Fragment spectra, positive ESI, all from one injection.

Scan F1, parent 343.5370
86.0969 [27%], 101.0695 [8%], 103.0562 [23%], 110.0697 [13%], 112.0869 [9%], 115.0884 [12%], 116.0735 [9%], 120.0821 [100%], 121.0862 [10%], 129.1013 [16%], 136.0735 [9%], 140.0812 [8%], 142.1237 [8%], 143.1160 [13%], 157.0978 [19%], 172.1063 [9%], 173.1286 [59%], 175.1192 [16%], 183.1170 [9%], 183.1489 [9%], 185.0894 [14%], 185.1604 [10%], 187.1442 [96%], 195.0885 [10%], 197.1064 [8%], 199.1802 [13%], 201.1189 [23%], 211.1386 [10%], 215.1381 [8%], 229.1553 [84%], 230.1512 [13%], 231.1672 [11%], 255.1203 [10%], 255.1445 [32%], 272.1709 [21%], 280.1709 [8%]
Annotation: Fragments with one fitting formula: 140.0812 C6H10N3O+, 112.0869 C5H10N3+, 86.0969 C5H12N+. Possible markers: 86.0969 (leucine or isoleucine immonium). Elutes at 3.3 min.

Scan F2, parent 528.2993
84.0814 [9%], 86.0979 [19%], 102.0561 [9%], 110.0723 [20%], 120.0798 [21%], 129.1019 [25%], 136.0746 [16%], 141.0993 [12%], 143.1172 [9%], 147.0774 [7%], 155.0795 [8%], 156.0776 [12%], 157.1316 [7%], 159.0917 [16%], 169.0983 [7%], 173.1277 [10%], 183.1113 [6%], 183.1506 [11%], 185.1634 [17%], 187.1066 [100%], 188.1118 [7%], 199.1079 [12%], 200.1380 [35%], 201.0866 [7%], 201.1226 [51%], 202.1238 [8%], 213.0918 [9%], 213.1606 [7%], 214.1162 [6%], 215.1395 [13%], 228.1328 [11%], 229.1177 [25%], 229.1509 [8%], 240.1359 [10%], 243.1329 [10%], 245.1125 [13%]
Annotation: Fragments with one fitting formula: 159.0917 C10H11N2+, 120.0798 C8H10N+, 84.0814 C5H10N+. Possible markers: 159.0917 (tryptophan immonium), 120.0798 (phenylalanine immonium). Elutes at 3.4 min.

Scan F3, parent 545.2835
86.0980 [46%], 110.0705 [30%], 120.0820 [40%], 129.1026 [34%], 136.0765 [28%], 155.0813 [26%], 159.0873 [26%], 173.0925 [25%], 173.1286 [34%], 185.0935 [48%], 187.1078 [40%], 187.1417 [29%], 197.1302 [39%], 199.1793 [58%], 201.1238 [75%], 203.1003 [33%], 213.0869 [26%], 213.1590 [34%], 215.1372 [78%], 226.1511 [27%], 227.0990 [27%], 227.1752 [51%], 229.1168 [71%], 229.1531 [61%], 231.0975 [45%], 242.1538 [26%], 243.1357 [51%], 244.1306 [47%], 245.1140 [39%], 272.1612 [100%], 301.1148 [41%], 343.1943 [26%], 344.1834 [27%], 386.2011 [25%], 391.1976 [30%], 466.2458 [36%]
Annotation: Fragments with one fitting formula: 129.1026 C6H13N2O+, 110.0705 C5H8N3+. Possible markers: 110.0705 (histidine immonium). Elutes at 3.4 min.

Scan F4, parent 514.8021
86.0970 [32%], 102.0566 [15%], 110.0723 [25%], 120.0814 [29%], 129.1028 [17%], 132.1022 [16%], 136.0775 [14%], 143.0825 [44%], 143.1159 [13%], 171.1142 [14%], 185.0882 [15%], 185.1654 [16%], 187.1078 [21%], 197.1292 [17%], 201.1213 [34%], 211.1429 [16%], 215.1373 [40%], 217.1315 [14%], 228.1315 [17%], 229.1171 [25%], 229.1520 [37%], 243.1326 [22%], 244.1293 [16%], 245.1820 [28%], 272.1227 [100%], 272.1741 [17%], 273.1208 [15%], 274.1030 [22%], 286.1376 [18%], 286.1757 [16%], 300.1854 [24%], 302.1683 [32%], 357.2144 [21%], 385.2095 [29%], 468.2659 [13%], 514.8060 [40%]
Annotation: Fragments with one fitting formula: 132.1022 C6H14NO2+, 129.1028 C6H13N2O+, 120.0814 C8H10N+, 86.0970 C5H12N+. Possible markers: 120.0814 (phenylalanine immonium), 86.0970 (leucine or isoleucine immonium). Elutes at 3.4 min.

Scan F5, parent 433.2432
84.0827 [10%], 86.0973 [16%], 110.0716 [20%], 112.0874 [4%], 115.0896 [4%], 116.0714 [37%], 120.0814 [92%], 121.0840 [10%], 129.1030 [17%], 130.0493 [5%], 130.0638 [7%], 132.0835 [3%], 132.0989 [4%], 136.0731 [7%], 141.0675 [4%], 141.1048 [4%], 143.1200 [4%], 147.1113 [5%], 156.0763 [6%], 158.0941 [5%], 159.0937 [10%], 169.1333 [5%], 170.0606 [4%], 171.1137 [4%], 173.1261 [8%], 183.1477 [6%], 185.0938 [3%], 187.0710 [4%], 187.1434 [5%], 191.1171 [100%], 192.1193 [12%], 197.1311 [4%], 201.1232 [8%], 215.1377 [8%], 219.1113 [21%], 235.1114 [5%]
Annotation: Best ion formula, uncertain: C22H33N4O5+. (p = 0.51). Elutes at 3.4 min.
Annotated peaks: m/z 86.0973 C5H12N+ | m/z 110.0716 C5H8N3+ | m/z 112.0874 C5H10N3+ | m/z 116.0714 C5H10NO2+ | m/z 120.0814 C8H10N+ | m/z 129.1030 C6H13N2O+ | m/z 130.0493 C5H8NO3+ | m/z 156.0763 C6H10N3O2+ | m/z 169.1333 C9H17N2O+ | m/z 187.0710 C7H11N2O4+ | m/z 187.1434 C9H19N2O2+ | m/z 191.1171 C11H15N2O+ | m/z 201.1232 C9H17N2O3+ | m/z 215.1377 C10H19N2O3+ | m/z 235.1114 C17H15O+

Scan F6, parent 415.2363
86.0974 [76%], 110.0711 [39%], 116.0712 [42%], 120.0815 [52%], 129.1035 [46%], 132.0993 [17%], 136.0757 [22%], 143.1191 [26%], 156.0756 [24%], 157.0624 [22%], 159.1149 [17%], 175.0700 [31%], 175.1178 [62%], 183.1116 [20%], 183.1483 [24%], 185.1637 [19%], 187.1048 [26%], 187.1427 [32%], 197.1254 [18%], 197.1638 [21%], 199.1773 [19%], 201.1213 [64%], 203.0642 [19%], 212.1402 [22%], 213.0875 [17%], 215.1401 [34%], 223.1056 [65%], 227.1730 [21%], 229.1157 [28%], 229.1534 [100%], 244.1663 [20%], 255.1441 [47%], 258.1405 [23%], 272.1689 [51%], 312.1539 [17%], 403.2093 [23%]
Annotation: Fragments with one fitting formula: 136.0757 C8H10NO+, 120.0815 C8H10N+, 116.0712 C5H10NO2+, 110.0711 C5H8N3+. Possible markers: 136.0757 (tyrosine immonium), 120.0815 (phenylalanine immonium), 110.0711 (histidine immonium). Elutes at 3.4 min.

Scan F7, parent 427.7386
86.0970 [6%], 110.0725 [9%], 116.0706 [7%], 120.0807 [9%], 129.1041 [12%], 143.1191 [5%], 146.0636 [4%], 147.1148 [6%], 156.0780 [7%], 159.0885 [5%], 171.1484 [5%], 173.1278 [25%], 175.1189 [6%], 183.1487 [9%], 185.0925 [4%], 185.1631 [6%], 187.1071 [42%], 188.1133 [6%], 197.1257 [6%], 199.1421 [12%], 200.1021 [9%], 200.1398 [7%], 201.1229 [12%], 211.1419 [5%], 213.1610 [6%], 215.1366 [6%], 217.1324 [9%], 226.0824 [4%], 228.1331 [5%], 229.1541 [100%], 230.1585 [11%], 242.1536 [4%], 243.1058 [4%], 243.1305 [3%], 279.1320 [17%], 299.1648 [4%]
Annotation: Fragments with one fitting formula: 120.0807 C8H10N+, 116.0706 C5H10NO2+, 86.0970 C5H12N+. Elutes at 3.4 min.

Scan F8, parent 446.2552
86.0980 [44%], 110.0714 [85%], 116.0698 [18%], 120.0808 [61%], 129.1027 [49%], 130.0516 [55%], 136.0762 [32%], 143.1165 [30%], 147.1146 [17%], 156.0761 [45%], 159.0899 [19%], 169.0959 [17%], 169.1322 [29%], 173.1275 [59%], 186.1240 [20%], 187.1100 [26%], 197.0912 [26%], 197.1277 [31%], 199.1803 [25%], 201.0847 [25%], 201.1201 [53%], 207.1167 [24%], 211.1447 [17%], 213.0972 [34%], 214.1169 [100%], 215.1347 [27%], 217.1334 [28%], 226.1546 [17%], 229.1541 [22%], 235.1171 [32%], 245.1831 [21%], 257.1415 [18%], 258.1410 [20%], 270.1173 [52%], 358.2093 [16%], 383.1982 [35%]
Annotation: Fragments with one fitting formula: 156.0761 C6H10N3O2+, 136.0762 C8H10NO+, 129.1027 C6H13N2O+, 120.0808 C8H10N+, 116.0698 C5H10NO2+. Possible markers: 136.0762 (tyrosine immonium), 120.0808 (phenylalanine immonium). Elutes at 3.4 min.

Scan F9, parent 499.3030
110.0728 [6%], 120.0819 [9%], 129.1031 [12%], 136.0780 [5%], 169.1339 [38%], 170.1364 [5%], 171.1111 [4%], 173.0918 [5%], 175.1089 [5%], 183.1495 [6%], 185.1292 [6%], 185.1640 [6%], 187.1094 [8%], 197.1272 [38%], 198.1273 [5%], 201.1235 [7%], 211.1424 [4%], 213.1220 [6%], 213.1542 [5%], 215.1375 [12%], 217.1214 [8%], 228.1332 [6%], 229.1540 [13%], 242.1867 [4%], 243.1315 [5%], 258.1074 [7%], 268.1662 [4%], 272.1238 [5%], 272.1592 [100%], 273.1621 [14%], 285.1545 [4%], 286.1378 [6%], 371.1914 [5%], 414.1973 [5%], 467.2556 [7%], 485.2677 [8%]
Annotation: Fragments with one fitting formula: 173.0918 C7H13N2O3+, 169.1339 C9H17N2O+. Elutes at 3.4 min.

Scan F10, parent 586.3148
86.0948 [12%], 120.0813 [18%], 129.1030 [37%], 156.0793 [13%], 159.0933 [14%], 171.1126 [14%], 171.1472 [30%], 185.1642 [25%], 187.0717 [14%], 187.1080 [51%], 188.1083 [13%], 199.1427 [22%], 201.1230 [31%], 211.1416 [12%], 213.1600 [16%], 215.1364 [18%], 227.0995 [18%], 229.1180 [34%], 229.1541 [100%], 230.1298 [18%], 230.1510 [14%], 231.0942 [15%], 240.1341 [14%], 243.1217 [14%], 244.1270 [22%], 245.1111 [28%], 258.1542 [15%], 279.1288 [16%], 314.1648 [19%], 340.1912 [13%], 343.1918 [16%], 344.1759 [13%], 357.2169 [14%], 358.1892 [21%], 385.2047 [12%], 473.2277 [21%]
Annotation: Fragments with one fitting formula: 129.1030 C6H13N2O+, 120.0813 C8H10N+. Possible markers: 120.0813 (phenylalanine immonium). Elutes at 3.4 min.

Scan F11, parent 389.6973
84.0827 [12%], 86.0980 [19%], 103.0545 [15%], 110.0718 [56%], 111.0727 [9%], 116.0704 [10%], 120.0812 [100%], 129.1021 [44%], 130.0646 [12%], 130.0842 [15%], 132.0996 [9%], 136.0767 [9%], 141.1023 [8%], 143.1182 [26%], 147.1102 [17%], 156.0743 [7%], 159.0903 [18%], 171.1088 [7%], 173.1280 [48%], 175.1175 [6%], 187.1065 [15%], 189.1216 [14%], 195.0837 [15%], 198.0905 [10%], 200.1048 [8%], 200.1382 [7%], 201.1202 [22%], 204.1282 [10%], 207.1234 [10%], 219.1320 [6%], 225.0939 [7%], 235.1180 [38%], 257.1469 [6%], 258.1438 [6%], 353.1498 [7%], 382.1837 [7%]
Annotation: Fragments with one fitting formula: 143.1182 C7H15N2O+, 141.1023 C7H13N2O+, 130.0646 C9H8N+, 129.1021 C6H13N2O+, 120.0812 C8H10N+, 116.0704 C5H10NO2+, 103.0545 C8H7+. Possible markers: 120.0812 (phenylalanine immonium). Elutes at 3.4 min.

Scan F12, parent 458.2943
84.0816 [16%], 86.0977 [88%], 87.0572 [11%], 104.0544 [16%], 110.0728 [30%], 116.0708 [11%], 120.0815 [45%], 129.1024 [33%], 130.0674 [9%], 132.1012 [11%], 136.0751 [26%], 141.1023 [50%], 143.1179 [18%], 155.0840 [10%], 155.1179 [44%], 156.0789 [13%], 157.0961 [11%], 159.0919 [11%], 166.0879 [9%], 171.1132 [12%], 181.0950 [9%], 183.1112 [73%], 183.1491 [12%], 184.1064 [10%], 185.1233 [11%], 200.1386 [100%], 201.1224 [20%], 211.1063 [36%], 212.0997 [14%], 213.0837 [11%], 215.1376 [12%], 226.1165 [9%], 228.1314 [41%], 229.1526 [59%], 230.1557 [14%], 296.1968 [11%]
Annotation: Fragments with one fitting formula: 159.0919 C10H11N2+, 155.1179 C8H15N2O+, 143.1179 C7H15N2O+, 141.1023 C7H13N2O+, 129.1024 C6H13N2O+, 120.0815 C8H10N+, 116.0708 C5H10NO2+. Possible markers: 120.0815 (phenylalanine immonium). Elutes at 3.4 min.

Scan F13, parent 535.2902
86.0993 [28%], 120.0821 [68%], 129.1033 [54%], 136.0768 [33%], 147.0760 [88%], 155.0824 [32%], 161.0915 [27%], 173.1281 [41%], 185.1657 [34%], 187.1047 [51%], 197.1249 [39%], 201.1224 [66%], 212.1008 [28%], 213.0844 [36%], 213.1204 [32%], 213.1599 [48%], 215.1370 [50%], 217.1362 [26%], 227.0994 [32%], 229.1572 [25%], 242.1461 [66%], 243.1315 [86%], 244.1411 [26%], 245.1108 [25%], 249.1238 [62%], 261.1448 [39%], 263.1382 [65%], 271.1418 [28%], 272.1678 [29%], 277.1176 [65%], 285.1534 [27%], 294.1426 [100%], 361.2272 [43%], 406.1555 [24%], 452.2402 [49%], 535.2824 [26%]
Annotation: Fragments with one fitting formula: 161.0915 C6H13N2O3+, 147.0760 C5H11N2O3+. Elutes at 3.4 min.

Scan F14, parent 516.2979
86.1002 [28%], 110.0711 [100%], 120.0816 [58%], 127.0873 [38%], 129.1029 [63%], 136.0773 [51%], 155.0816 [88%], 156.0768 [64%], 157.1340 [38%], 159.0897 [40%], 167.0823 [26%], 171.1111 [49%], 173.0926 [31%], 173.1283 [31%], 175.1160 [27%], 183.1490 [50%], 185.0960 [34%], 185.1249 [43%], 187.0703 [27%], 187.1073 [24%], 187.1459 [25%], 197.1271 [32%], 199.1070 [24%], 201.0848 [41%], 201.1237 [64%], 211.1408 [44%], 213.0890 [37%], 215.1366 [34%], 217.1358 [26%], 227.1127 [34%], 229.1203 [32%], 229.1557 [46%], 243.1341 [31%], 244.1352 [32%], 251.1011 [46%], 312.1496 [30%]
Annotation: Fragments with one fitting formula: 157.1340 C8H17N2O+, 155.0816 C7H11N2O2+, 129.1029 C6H13N2O+, 127.0873 C6H11N2O+, 120.0816 C8H10N+, 110.0711 C5H8N3+. Possible markers: 120.0816 (phenylalanine immonium), 110.0711 (histidine immonium). Elutes at 3.4 min.

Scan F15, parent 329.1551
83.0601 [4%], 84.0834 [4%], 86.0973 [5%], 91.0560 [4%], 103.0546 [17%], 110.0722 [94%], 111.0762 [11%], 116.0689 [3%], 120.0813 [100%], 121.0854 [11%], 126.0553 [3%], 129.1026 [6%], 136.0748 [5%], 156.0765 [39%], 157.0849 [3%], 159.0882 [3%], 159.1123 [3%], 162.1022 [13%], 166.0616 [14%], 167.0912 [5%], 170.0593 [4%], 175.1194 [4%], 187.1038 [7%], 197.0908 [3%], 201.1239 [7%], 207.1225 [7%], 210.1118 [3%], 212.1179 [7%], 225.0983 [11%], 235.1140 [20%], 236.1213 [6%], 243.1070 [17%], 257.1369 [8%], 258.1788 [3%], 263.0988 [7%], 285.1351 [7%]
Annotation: Ranked ion formulas (unconfirmed): C12H21N6O5+ (score 0.09, explains 78%). Fragments with one fitting formula: 162.1022 C9H12N3+, 156.0765 C6H10N3O2+, 129.1026 C6H13N2O+, 120.0813 C8H10N+, 103.0546 C8H7+. Possible markers: 120.0813 (phenylalanine immonium). Elutes at 3.5 min.

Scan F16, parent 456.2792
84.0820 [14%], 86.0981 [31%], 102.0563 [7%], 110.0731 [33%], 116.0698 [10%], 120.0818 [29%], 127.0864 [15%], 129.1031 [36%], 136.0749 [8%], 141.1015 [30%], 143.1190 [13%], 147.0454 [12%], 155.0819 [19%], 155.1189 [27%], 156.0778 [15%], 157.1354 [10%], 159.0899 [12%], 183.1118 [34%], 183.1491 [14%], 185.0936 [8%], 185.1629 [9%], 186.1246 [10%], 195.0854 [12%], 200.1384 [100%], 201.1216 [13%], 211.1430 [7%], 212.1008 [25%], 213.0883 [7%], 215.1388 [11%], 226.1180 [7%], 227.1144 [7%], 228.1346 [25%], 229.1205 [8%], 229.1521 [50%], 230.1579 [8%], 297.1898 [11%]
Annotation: Likely formula C21H37N5O6 ([M+H]+, ion C21H38N5O6+). (p = 0.86). Elutes at 3.5 min.
Annotated peaks: m/z 116.0698 C5H10NO2+ | m/z 127.0864 C6H11N2O+ | m/z 129.1031 C6H13N2O+ | m/z 136.0749 C8H10NO+ | m/z 141.1015 C7H13N2O+ | m/z 155.0819 C7H11N2O2+ | m/z 183.1118 C9H15N2O2+ | m/z 183.1491 C10H19N2O+ | m/z 195.0854 C7H15O6+ | m/z 200.1384 C9H18N3O2+ | m/z 211.1430 C11H19N2O2+ | m/z 215.1388 C10H19N2O3+ | m/z 226.1180 C10H16N3O3+ | m/z 227.1144 C9H15N4O3+ | m/z 228.1346 C10H18N3O3+

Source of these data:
Source: Mus musculus
Acquired on: maXis 4G
Preparation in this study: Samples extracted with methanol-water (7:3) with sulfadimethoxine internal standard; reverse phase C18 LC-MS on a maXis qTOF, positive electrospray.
Material: duodenum
Extract: methanol-water (7:3)
Treatment: glycocholic acid gavage
Project: Bile acids gavage experiment
Keywords: bile acids, mice
MassIVE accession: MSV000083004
